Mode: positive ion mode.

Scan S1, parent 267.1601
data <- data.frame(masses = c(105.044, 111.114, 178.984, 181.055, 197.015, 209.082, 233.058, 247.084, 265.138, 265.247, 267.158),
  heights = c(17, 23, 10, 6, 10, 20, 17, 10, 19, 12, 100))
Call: Composition C15H23O4+; not identified further. A better scan would help confirm this. Eluted at 3.6 min.

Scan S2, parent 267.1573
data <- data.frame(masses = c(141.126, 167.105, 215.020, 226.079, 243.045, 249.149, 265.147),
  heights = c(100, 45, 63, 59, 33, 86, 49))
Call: Best ion formula, uncertain: C15H23O4+. Eluted at 3.4 min.
Structure candidates for C15H22O4 [M+H]+, most likely first: 1-(3,4,5-trihydroxyphenyl)nonan-1-one, CCCCCCCCC(=O)c1cc(O)c(O)c(O)c1: 20%; not listed: 80%
Peak assignments: 249.149: C15H21O3+ (H2O lost); 167.105: C10H15O2+; 141.126: C9H17O+

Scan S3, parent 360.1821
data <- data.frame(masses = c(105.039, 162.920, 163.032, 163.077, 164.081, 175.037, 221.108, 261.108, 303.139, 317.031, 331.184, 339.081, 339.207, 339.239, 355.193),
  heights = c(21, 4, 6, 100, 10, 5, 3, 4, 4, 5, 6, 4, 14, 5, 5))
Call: Composition C20H26NO5+; not identified further. A better scan would help confirm this. Eluted at 3.4 min.
Peak assignments: 163.077: C10H11O2+

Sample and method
MS platform: maXis
Run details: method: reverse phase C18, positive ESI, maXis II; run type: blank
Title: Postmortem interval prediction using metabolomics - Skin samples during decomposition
